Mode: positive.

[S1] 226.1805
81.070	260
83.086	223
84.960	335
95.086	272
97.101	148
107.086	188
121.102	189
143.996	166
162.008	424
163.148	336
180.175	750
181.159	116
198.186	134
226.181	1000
By mass alone: 163.148 C12H19+, 121.102 C9H13+, 107.086 C8H11+, 97.101 C7H13+, 95.086 C7H11+, 83.086 C6H11+, 81.070 C6H9+. RT = 547 s

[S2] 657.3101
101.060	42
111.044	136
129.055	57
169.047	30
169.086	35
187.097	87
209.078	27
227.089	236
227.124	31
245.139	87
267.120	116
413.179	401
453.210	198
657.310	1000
By mass alone: 169.086 C9H13O3+, 129.055 C6H9O3+, 111.044 C6H7O2+, 101.060 C5H9O2+. RT = 548 s

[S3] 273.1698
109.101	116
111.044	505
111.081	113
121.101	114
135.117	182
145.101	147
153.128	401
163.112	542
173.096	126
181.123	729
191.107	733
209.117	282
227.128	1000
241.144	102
By mass alone: 153.128 C10H17O+, 135.117 C10H15+, 121.101 C9H13+, 111.081 C7H11O+, 111.044 C6H7O2+, 109.101 C8H13+. RT = 549 s

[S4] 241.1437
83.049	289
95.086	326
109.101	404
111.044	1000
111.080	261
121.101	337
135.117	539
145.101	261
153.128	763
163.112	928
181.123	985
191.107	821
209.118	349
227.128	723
By mass alone: 163.112 C11H15O+, 153.128 C10H17O+, 135.117 C10H15+, 121.101 C9H13+, 111.080 C7H11O+, 111.044 C6H7O2+, 109.101 C8H13+, 95.086 C7H11+, 83.049 C5H7O+. RT = 549 s

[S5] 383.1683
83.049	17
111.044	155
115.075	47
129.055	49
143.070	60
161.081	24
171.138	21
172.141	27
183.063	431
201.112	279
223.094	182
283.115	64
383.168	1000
By mass alone: 161.081 C7H13O4+, 143.070 C7H11O3+, 129.055 C6H9O3+, 115.075 C6H11O2+, 111.044 C6H7O2+. RT = 549 s

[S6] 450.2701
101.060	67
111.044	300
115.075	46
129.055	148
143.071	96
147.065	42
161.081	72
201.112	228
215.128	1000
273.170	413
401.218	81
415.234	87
By mass alone: 161.081 C7H13O4+, 143.071 C7H11O3+, 129.055 C6H9O3+, 111.044 C6H7O2+, 101.060 C5H9O2+. RT = 550 s

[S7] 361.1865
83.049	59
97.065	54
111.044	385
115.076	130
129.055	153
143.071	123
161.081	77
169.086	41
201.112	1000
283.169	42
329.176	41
By mass alone: 161.081 C7H13O4+, 143.071 C7H11O3+, 129.055 C6H9O3+, 115.076 C6H11O2+, 111.044 C6H7O2+, 97.065 C6H9O+, 83.049 C5H7O+. RT = 552 s

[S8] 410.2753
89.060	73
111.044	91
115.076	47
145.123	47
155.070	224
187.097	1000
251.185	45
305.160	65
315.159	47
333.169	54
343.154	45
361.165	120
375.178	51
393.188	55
By mass alone: 155.070 C8H11O3+, 111.044 C6H7O2+, 89.060 C4H9O2+. RT = 553 s

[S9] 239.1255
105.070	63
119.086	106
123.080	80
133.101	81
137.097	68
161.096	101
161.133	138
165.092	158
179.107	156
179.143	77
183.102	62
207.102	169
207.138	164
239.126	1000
By mass alone: 165.092 C10H13O2+. RT = 555 s

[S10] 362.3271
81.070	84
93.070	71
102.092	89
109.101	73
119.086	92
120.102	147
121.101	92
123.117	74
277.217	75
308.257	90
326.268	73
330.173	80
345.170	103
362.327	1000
By mass alone: 123.117 C9H15+, 121.101 C9H13+, 120.102 C5H14NO2+, 119.086 C9H11+, 109.101 C8H13+, 102.092 C5H12NO+, 93.070 C7H9+, 81.070 C6H9+. RT = 555 s

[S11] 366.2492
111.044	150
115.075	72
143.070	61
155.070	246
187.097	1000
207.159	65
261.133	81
By mass alone: 155.070 C8H11O3+, 143.070 C7H11O3+, 115.075 C6H11O2+, 111.044 C6H7O2+. RT = 556 s

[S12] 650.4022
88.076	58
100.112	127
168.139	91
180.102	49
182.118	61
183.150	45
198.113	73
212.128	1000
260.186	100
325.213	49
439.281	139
By mass alone: 168.139 C10H18NO+, 100.112 C6H14N+, 88.076 C4H10NO+. RT = 558 s

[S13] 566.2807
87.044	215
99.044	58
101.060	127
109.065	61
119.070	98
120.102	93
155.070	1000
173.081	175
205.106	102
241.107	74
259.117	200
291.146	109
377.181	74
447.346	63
By mass alone: 173.081 C8H13O4+, 155.070 C8H11O3+, 120.102 C5H14NO2+, 119.070 C5H11O3+, 109.065 C7H9O+, 101.060 C5H9O2+, 99.044 C5H7O2+, 87.044 C4H7O2+. RT = 559 s

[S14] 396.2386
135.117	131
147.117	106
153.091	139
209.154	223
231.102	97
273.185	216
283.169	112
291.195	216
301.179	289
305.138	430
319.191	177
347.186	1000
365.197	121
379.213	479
By mass alone: 153.091 C9H13O2+, 147.117 C11H15+, 135.117 C10H15+. RT = 559 s

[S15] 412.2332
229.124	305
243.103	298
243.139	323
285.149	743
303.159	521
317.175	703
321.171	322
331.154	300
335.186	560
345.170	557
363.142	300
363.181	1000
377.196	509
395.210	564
No annotation. RT = 559 s

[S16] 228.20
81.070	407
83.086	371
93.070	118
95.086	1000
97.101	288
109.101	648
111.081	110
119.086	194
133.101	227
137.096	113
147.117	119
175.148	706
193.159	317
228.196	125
No confident match or formula. RT = 561 s

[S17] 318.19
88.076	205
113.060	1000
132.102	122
By mass alone: 132.102 C6H14NO2+, 113.060 C6H9O2+, 88.076 C4H10NO+. RT = 564 s

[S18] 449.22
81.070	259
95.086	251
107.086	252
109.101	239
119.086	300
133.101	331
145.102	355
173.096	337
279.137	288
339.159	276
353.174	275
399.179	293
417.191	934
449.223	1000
By mass alone: 133.101 C10H13+, 119.086 C9H11+, 109.101 C8H13+, 107.086 C8H11+, 95.086 C7H11+, 81.070 C6H9+. RT = 566 s

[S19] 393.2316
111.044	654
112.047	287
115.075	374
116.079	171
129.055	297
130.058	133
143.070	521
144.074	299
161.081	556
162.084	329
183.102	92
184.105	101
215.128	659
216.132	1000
C18H34NO8+; most likely C18H30O8 as [M+NH4]+. No structure assigned. The selected precursor is its M+1 isotope peak. RT = 567 s

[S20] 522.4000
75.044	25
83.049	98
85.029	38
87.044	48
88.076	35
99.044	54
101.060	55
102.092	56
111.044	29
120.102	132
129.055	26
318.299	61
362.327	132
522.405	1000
By mass alone: 129.055 C6H9O3+, 120.102 C5H14NO2+, 111.044 C6H7O2+, 102.092 C5H12NO+, 101.060 C5H9O2+, 99.044 C5H7O2+, 88.076 C4H10NO+, 87.044 C4H7O2+, 85.029 C4H5O2+, 83.049 C5H7O+, 75.044 C3H7O2+. RT = 567 s

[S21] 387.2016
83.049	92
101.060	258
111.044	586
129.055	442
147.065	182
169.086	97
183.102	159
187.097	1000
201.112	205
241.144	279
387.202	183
By mass alone: 169.086 C9H13O3+, 147.065 C6H11O4+, 129.055 C6H9O3+, 111.044 C6H7O2+, 101.060 C5H9O2+, 83.049 C5H7O+. RT = 568 s

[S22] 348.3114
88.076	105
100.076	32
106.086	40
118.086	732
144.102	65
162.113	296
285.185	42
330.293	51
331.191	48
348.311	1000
By mass alone: 162.113 C7H16NO3+, 144.102 C7H14NO2+, 118.086 C5H12NO2+, 106.086 C4H12NO2+, 88.076 C4H10NO+. RT = 570 s

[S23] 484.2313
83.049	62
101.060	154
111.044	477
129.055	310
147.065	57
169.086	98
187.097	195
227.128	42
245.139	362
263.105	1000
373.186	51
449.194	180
By mass alone: 169.086 C9H13O3+, 147.065 C6H11O4+, 129.055 C6H9O3+, 111.044 C6H7O2+, 101.060 C5H9O2+, 83.049 C5H7O+. RT = 571 s

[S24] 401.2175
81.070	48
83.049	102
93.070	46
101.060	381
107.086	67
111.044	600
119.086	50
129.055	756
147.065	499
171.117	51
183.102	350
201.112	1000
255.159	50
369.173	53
Possibly a dimer of the ion at 201.112. By mass alone: 171.117 C13H15+, 147.065 C6H11O4+, 129.055 C6H9O3+, 119.086 C9H11+, 111.044 C6H7O2+, 107.086 C8H11+, 101.060 C5H9O2+, 83.049 C5H7O+. RT = 573 s

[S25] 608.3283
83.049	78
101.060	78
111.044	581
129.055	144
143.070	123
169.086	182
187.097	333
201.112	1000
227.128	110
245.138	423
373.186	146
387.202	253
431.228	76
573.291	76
By mass alone: 169.086 C9H13O3+, 143.070 C7H11O3+, 129.055 C6H9O3+, 111.044 C6H7O2+, 101.060 C5H9O2+, 83.049 C5H7O+. RT = 577 s

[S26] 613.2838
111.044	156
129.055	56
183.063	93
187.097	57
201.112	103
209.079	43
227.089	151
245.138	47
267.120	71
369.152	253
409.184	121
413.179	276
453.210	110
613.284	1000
By mass alone: 129.055 C6H9O3+, 111.044 C6H7O2+. RT = 578 s

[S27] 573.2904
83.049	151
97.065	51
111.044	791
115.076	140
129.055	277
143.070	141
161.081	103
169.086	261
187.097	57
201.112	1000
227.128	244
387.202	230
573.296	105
By mass alone: 169.086 C9H13O3+, 161.081 C7H13O4+, 143.070 C7H11O3+, 129.055 C6H9O3+, 115.076 C6H11O2+, 111.044 C6H7O2+, 97.065 C6H9O+, 83.049 C5H7O+. RT = 578 s

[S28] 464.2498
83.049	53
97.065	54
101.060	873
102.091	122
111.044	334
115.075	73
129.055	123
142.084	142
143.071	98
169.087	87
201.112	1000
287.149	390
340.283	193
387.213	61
By mass alone: 169.087 C9H13O3+, 143.071 C7H11O3+, 129.055 C6H9O3+, 115.075 C6H11O2+, 111.044 C6H7O2+, 102.091 C5H12NO+, 101.060 C5H9O2+, 97.065 C6H9O+, 83.049 C5H7O+. RT = 579 s

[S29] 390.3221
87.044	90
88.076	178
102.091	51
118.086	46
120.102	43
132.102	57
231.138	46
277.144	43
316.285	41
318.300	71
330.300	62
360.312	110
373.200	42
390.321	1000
By mass alone: 132.102 C6H14NO2+, 120.102 C5H14NO2+, 118.086 C5H12NO2+, 102.091 C5H12NO+, 88.076 C4H10NO+, 87.044 C4H7O2+. RT = 583 s

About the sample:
Source given for the study: environmental samples
Mass spectrometer: Q Exactive
Study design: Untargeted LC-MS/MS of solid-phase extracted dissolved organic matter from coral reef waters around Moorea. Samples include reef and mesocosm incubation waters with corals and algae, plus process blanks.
Extract: solid-phase extraction (PPL)
Material: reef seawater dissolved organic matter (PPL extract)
Setting: coral reef, Moorea
Title: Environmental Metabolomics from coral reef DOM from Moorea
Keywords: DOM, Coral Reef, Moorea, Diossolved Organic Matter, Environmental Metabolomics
